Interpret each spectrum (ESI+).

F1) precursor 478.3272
86.097 100 C5H12N+
478.330 74 C24H49NO6P+ precursor
125.000 24 C2H6O4P+
163.016 23 C5H8O4P+
419.256 17 C21H40O6P+ (C3H9N lost)
263.125 14
310.125 7
95.086 7 C7H11+
109.101 6 C8H13+
184.074 6 C5H15NO4P+
385.234 5
83.086 5 C6H11+
71.086 4 C5H11+
81.071 4 C6H9+
329.345 4
420.880 4
67.094 4
268.924 4
283.299 4
What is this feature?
Probably LPC 16:0, C24H50NO7P, as [M+H-H2O]+. Confidence 0.79. Eluted at 15.1 min.

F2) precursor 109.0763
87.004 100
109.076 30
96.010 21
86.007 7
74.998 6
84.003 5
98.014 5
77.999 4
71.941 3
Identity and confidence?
Best ion formula, uncertain: C6H9N2+. This ion alone may not settle the call. Much of the strong signal is not assigned to this ion. Eluted at 15.1 min.

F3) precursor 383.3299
383.331 100 C27H43O+ precursor
247.241 32
81.070 19 C6H9+
135.117 15 C10H15+
95.086 13 C7H11+
161.096 12 C11H13O+
163.148 12 C12H19+
97.102 10 C7H13+
109.101 6 C8H13+
83.086 6 C6H11+
149.133 6 C11H17+
97.065 5 C6H9O+
71.086 5 C5H11+
121.065 5 C8H9O+
147.080 5 C10H11O+
93.070 4 C7H9+
69.071 4 C5H9+
175.112 4 C12H15O+
149.096 4 C10H13O+
123.116 4 C9H15+
107.086 3 C8H11+
121.101 3 C9H13+
248.246 3
317.221 3
137.132 3 C10H17+
163.111 3 C11H15O+
57.071 3 C4H9+
249.082 3
165.064 2
What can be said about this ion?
Composition C27H43O+; not identified further. Class: Steroids and steroid derivatives. Confidence 1.00. Eluted at 15.2 min.

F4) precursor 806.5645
146.982 100 C2H5NaO4P+
86.097 35 C5H12N+
623.500 23
601.518 12
95.086 9 C7H11+
81.071 7 C6H9+
69.071 6 C5H9+
184.074 4
624.501 4
83.086 4 C6H11+
67.055 4
109.101 3
71.074 3
97.102 3
465.236 3
Annotation?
C44H82NNaO8P+; most likely C44H82NO8P as [M+Na]+. No structure assigned. Class: Glycerophospholipids. Confidence 0.83. Eluted at 15.2 min.

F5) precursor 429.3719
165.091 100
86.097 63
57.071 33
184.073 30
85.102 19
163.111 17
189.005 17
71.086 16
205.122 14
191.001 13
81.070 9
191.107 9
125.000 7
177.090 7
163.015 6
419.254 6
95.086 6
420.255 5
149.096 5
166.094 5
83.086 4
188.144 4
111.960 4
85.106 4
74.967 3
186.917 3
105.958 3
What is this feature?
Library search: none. No formula scored well. Small ions: 95.086 C7H11+, 86.097 C5H12N+, 85.102 C6H13+, 81.070 C6H9+, 71.086 C5H11+, 57.071 C4H9+. Eluted at 15.2 min.

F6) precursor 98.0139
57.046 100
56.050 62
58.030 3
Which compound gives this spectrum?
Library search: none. No formula scored well. Eluted at 15.3 min.

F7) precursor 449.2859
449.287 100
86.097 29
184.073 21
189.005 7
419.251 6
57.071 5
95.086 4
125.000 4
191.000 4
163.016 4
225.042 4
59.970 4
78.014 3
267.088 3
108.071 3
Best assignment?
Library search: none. No formula scored well. Small ions: 95.086 C7H11+, 86.097 C5H12N+, 57.071 C4H9+. Eluted at 15.3 min.

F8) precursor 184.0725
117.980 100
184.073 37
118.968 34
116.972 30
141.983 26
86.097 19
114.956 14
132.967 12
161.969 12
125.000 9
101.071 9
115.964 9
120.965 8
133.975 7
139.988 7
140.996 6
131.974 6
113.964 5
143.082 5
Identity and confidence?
Best ion formula, uncertain: C5H15NO4P+. Much of the strong signal is not assigned to this ion. Eluted at 15.3 min.

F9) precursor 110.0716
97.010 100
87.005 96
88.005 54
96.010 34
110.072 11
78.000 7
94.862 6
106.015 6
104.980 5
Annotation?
Best ion formula, uncertain: C5H8N3+. The call may need more than this one scan. Much of the strong signal is not assigned to this ion. Eluted at 15.3 min.

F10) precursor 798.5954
184.073 100 C5H15NO4P+
196.073 16 C6H15NO4P+
86.097 13 C5H12N+
185.077 6
146.982 4
125.000 4
98.097 3
Best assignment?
Best ion formula, uncertain: C45H85NO8P+. Eluted at 15.4 min.

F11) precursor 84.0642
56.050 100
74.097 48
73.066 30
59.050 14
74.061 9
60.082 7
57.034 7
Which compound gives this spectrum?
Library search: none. No formula scored well. Eluted at 15.4 min.

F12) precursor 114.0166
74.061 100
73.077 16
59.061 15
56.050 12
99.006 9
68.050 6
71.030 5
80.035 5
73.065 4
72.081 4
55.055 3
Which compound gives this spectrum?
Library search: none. No formula scored well. Eluted at 15.5 min.

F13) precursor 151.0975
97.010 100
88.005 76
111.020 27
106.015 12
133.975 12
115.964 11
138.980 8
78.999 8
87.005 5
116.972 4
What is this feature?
Composition C6H15O4+; not identified further. Much of the strong signal is not assigned to this ion. Eluted at 15.7 min.

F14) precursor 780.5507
146.982 100
184.073 98 C5H15NO4P+
86.097 42 C5H12N+
597.484 17
575.502 13 C37H67O4+
95.086 8 C7H11+
81.070 7 C6H9+
57.071 5 C4H9+
109.101 4 C8H13+
71.086 4 C5H11+
67.055 4 C5H7+
125.000 4
598.486 4
83.086 3
465.236 3
576.505 3
What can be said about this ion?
Best ion formula, uncertain: C44H79NO8P+. Class: Glycerophospholipids. Confidence 0.69. Eluted at 15.8 min.

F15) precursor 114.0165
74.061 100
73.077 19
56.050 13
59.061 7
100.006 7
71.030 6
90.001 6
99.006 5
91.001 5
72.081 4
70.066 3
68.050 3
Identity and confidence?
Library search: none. No formula scored well. Eluted at 15.8 min.

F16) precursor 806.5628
146.982 100 C2H5NaO4P+
86.097 37 C5H12N+
623.499 19
601.519 13
81.070 9 C6H9+
184.074 7
95.086 7 C7H11+
67.055 6 C5H7+
109.101 5 C8H13+
121.101 5 C9H13+
624.502 4
83.086 4 C6H11+
69.071 4
135.117 3
Which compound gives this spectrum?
C44H82NNaO8P+; most likely C44H82NO8P as [M+Na]+. No structure assigned. Class: Glycerophospholipids. Confidence 0.83. Eluted at 15.9 min.

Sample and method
Organism: Equus caballus
This injection: material: blood plasma; method: dd-MS2 acquisition
Project: Metabolomics Workbench ST000244 - GNPS - Metabolomic Diagnosis in Horse
Repository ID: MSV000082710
